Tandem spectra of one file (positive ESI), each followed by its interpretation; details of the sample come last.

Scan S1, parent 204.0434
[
1) 68.050 [4.6] C4H6N+
2) 80.050 [5.5] C5H6N+
3) 81.044 [9.6] C4H5N2+
4) 95.039 [3.7]
5) 95.061 [51.3] C5H7N2+
6) 96.066 [4.3]
7) 105.047 [3.5] C3H9N2S+ loss of C3HNO3
8) 107.059 [20.0]
9) 122.072 [38.5] C6H8N3+ loss of H2O3S
10) 123.072 [5.2]
11) 124.086 [3.6] C6H10N3+ loss of SO3
12) 125.071 [19.8] C6H9N2O+ loss of HNO2S
13) 186.032 [61.9]
14) 204.044 [100.0] C6H10N3O3S+ precursor
]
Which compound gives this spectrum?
C6H10N3O3S+; most likely C6H9N3O3S as [M+H]+. No structure assigned. Confidence 0.90. Retention 175 s.

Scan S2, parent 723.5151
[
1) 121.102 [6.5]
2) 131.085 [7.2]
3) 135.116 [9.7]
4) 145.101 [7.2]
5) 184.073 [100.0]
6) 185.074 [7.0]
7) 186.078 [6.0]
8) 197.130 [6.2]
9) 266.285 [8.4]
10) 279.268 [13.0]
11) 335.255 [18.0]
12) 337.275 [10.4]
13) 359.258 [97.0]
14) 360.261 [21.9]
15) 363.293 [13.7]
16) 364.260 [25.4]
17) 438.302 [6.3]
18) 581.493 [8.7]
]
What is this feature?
Tentative composition C41H73NO7P+. Class: Glycerophospholipids. The selected precursor is its M+1 isotope peak. Confidence 0.85. Retention 484 s.

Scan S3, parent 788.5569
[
1) 86.097 [2.6]
2) 125.000 [1.5]
3) 146.982 [13.6] C2H5NaO4P+
4) 184.073 [100.0]
5) 185.076 [9.2]
6) 186.079 [1.6]
7) 279.268 [4.2] C19H35O+
8) 583.507 [2.3]
9) 603.537 [1.7]
10) 605.491 [6.8]
11) 606.496 [2.9]
12) 729.484 [27.3] C41H71NaO7P+ loss of C3H9N
13) 730.487 [12.1]
14) 731.491 [3.4]
15) 784.585 [1.3]
16) 785.588 [4.2]
17) 786.599 [5.9]
18) 788.557 [19.7] C44H80NNaO7P+ precursor
]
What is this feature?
Tentative composition C44H80NNaO7P+. Confidence 0.58. Retention 534 s.

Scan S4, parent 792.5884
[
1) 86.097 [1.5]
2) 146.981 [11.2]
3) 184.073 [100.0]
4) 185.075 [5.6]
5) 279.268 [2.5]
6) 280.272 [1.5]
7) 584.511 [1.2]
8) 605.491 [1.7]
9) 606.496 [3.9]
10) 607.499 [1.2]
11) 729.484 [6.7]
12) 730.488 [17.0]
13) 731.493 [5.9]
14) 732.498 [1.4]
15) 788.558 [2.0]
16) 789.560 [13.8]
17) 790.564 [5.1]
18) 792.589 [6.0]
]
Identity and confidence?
Probably PC O-38:6, C46H82NO7P, as [M+H]+. Confidence 0.82. Retention 541 s.

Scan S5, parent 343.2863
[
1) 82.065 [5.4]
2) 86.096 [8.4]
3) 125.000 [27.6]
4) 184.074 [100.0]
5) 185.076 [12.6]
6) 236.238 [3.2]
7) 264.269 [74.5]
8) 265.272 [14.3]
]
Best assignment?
By mass alone: 86.096 C5H12N+, 82.065 C5H8N+. Tentative formulas, best first: C21H35N4+ 0.08. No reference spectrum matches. Retention 543 s.

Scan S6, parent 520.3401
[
1) 86.097 [5.1]
2) 125.000 [11.5] C2H6O4P+
3) 184.073 [100.0]
4) 185.077 [6.7]
5) 235.052 [3.3]
6) 291.114 [6.6]
7) 347.178 [15.5]
8) 481.282 [9.4]
9) 520.343 [5.6] C26H51NO7P+ precursor
]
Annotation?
Probably LPC 18:2, C26H50NO7P, as [M+H]+. Confidence 0.82. Retention 590 s.

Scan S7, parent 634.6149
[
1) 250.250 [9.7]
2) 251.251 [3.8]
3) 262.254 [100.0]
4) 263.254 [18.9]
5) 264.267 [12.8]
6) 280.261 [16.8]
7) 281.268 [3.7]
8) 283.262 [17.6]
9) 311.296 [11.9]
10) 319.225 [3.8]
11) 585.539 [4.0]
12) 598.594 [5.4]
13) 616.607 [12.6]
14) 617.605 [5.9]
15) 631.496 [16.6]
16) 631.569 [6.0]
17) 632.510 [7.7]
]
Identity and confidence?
Tentative formulas, best first: C41H80NO3+ 0.84. Top candidate: [M+H]+ of C41H79NO3. If C41H80NO3+: peaks explained: 598.594 C41H76NO+, 283.262 C18H35O2+, 264.267 C18H34N+, 262.254 C18H32N+. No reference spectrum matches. Retention 663 s.

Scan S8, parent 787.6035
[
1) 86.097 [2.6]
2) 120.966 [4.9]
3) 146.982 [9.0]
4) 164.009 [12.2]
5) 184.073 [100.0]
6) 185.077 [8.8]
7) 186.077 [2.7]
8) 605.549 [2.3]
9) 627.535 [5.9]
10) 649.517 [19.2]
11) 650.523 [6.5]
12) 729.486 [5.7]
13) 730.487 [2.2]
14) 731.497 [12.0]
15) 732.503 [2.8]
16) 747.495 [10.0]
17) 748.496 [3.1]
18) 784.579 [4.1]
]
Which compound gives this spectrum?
Tentative composition C44H85NO8P+. The selected precursor is its M+1 isotope peak. Confidence 0.86. Retention 666 s.

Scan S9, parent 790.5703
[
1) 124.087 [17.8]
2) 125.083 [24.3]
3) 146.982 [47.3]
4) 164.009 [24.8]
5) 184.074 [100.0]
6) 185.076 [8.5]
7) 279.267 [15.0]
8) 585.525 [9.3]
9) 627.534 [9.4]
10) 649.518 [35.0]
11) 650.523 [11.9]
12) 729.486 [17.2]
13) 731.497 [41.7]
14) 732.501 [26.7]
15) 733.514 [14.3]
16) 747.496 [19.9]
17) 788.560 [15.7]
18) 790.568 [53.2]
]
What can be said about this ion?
Neutral losses: C3H9N to 731.497. By mass alone: 124.087 C6H10N3+. No confident formula. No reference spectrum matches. Retention 705 s.

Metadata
Source given for the study: food metagenome
Instrument: maXis
Run details: method: C18 RP-UHPLC, Bruker maXis Impact Q-TOF, positive mode LC-MS/MS; material: food and beverage; extract: ethanol
Data set: Global Foodomics dataset 3500
Tags: food
MassIVE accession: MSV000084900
